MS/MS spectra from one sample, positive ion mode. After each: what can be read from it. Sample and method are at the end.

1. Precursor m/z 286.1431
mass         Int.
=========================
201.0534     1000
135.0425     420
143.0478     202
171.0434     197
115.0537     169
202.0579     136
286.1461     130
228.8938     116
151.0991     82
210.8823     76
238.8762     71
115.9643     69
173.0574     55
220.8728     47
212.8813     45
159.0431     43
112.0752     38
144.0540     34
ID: The ion is C17H20NO3+. A better scan would help confirm this. Retention 647 s.
Fragment ions: m/z 201.0534 C12H9O3+ (C5H11N lost); m/z 171.0434 C11H7O2+; m/z 159.0431 C10H7O2+; m/z 143.0478 C10H7O+; m/z 115.0537 C9H7+

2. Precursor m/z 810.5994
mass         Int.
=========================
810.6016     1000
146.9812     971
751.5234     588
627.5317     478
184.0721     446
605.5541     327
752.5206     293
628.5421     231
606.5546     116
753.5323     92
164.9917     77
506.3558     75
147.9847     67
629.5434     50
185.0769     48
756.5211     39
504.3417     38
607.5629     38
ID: The ion is C46H85NO8P+. A better scan would help confirm this. Retention 651 s.
Fragment ions: m/z 810.6016 C46H85NO8P+ precursor; m/z 752.5206 C42H75NO8P+ (C4H10 lost); m/z 751.5234 C43H76O8P+ (C3H9N lost); m/z 627.5317 C41H71O4+; m/z 605.5541 C42H71NO+•; m/z 506.3558 C26H53NO6P+; m/z 184.0721 C5H15NO4P+

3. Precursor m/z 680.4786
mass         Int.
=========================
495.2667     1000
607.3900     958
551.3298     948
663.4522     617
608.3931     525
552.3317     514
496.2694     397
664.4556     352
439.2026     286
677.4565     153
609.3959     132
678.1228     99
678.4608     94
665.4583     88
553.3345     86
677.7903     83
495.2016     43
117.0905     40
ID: Likely Tris(2,4-di-tert-butylphenyl)phosphate, CC(C)(C)c1ccc(OP(=O)(Oc2ccc(C(C)(C)C)cc2C(C)(C)C)Oc2ccc(C(C)(C)C)cc2C(C)(C)C)c(C(C)(C)C)c1 (C42H63O4P, [M+NH4]+). Retention 709 s.
Ranked candidates for C42H63O4P [M+NH4]+: Tris(2,4-di-tert-butylphenyl)phosphate, CC(C)(C)c1ccc(OP(=O)(Oc2ccc(C(C)(C)C)cc2C(C)(C)C)Oc2ccc(C(C)(C)C)cc2C(C)(C)C)c(C(C)(C)C)c1: 0.80; other: 0.20
Fragment ions: m/z 664.4556 C42H65O4P+•; m/z 663.4522 C42H64O4P+ (NH3 lost); m/z 608.3931 C38H57O4P+•; m/z 607.3900 C38H56O4P+ (C4H11N lost); m/z 552.3317 C34H49O4P+•; m/z 495.2667 C30H40O4P+; m/z 439.2026 C26H32O4P+

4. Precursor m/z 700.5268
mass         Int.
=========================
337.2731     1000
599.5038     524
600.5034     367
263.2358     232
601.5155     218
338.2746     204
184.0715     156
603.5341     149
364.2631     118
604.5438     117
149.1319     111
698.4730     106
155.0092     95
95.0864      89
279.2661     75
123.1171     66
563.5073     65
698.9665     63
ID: Likely formula C39H74NO7P ([M+H]+, ion C39H75NO7P+). Retention 607 s.
Fragment ions: m/z 603.5341 C39H71O4+ (H4NO3P lost); m/z 601.5155 C39H69O4+ (H6NO3P lost); m/z 599.5038 C39H67O4+; m/z 364.2631 C25H34NO+; m/z 337.2731 C21H37O3+; m/z 279.2661 C19H35O+; m/z 263.2358 C18H31O+; m/z 184.0715 C5H15NO4P+; m/z 155.0092 C3H8O5P+; m/z 149.1319 C11H17+; m/z 123.1171 C9H15+

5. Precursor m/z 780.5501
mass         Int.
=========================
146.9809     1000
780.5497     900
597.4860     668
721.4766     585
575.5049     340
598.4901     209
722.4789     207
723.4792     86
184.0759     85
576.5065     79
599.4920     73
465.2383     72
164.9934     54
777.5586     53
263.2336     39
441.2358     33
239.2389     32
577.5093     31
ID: A weak lead: PC 34:2, C42H80NO8P, [M+Na]+. Retention 729 s.
Fragment ions: m/z 780.5497 C42H80NNaO8P+ precursor; m/z 721.4766 C39H71NaO8P+ (C3H9N lost); m/z 575.5049 C40H65NO+•; m/z 465.2383 C23H39NaO6P+; m/z 184.0759 C12H10NO+; m/z 146.9809 C2H5NaO4P+

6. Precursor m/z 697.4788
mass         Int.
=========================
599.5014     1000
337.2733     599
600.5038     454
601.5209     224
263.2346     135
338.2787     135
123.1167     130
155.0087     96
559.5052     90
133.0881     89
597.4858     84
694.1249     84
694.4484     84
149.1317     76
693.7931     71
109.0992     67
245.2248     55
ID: A weak lead: PA 36:4, C39H69O8P, [M+H]+. Retention 602 s.
Fragment ions: m/z 599.5014 C39H67O4+ (H3PO4 lost); m/z 597.4858 C39H65O4+ (H5O4P lost); m/z 559.5052 C37H67O3+; m/z 337.2733 C21H37O3+; m/z 263.2346 C18H31O+; m/z 245.2248 C18H29+; m/z 149.1317 C11H17+; m/z 123.1167 C9H15+

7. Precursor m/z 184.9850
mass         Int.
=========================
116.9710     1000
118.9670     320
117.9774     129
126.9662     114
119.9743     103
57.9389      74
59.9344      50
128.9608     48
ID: Likely inorganic or metal-containing ion. Retention 698 s.

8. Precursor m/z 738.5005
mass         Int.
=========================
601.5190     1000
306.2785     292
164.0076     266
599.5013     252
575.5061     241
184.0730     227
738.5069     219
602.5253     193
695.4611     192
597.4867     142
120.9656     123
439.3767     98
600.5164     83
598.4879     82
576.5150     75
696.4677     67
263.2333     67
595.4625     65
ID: Tentative composition C39H74NNaO8P+. Retention 581 s.
Fragment ions: m/z 695.4611 C37H69NaO8P+ (C2H5N lost); m/z 598.4879 C33H70NNaO4P+; m/z 439.3767 C27H51O4+; m/z 306.2785 C20H36NO+; m/z 263.2333 C16H32NaO+; m/z 164.0076 C2H8NNaO4P+

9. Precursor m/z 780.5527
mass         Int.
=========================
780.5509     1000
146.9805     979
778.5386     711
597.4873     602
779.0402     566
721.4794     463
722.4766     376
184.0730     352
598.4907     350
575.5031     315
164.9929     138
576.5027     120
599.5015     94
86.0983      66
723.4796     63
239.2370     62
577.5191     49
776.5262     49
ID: Likely the lipid PC 34:2 (C42H80NO8P, [M+Na]+). Retention 662 s.
Fragment ions: m/z 780.5509 C42H80NNaO8P+ precursor; m/z 597.4873 C39H65O4+; m/z 575.5031 C37H67O4+; m/z 239.2370 C16H31O+; m/z 146.9805 C2H5NaO4P+

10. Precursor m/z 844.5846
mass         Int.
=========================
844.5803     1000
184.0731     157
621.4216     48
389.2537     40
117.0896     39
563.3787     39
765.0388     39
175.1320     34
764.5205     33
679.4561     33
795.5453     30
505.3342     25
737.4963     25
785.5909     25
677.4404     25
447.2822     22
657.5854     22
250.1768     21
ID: Tentative composition C47H84NNaO8P+. Another ion of the same compound would help confirm this. Retention 632 s.
Fragment ions: m/z 844.5803 C47H84NNaO8P+ precursor; m/z 679.4561 C38H66NO7P+•; m/z 447.2822 C21H45NaO6P+; m/z 250.1768 C13H25NNaO2+; m/z 175.1320 C9H19O3+; m/z 117.0896 C6H13O2+

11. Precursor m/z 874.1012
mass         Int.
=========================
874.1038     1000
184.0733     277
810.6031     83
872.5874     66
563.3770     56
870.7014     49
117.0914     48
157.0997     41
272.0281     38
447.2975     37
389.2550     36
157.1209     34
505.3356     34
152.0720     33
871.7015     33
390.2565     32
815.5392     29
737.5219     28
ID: By mass alone: 157.0997 C12H13+, 117.0914 C6H13O2+. No confident formula. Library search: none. Retention 644 s.

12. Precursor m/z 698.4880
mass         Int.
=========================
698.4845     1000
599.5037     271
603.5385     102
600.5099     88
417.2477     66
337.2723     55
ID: Ranked ion formulas (unconfirmed): C35H74NO8P2+ (score 0.17, explains 100%). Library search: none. Retention 646 s.

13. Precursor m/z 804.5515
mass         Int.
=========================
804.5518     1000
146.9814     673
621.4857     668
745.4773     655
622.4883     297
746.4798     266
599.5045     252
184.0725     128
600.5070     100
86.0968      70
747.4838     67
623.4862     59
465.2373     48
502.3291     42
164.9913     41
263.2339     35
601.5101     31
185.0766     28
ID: A weak lead: PC 36:4, C44H80NO8P, [M+Na]+. Retention 556 s.
Fragment ions: m/z 804.5518 C44H80NNaO8P+ precursor; m/z 745.4773 C41H71NaO8P+ (C3H9N lost); m/z 502.3291 C26H49NO6P+; m/z 263.2339 C16H32NaO+; m/z 164.9913 C2H7NaO5P+; m/z 146.9814 C2H5NaO4P+; m/z 86.0968 C5H12N+

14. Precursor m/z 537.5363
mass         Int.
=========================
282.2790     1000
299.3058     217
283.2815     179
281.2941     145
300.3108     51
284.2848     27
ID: Tentatively N-[2-(hexadecanoylamino)ethyl]hexadecanamide, CCCCCCCCCCCCCCCC(=O)NCCNC(=O)CCCCCCCCCCCCCCC or a related isomer (C34H68N2O2, [M+H]+). Retention 719 s.
Ranked candidates for C34H68N2O2 [M+H]+: N-[2-(hexadecanoylamino)ethyl]hexadecanamide, CCCCCCCCCCCCCCCC(=O)NCCNC(=O)CCCCCCCCCCCCCCC: 0.68; other: 0.32
Fragment ions: m/z 299.3058 C18H39N2O+; m/z 282.2790 C18H36NO+; m/z 281.2941 C18H37N2+

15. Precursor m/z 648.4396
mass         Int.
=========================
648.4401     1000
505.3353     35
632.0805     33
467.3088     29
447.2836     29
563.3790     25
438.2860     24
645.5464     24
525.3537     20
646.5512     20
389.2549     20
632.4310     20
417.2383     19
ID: Tentative composition C39H63NNaO3S+. A better scan would help confirm this. Retention 687 s.

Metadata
Source given for the study: food metagenome
Instrument: maXis
Sample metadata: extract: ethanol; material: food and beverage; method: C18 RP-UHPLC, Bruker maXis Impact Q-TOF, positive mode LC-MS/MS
Title: Global Foodomics dataset 3500
Accession: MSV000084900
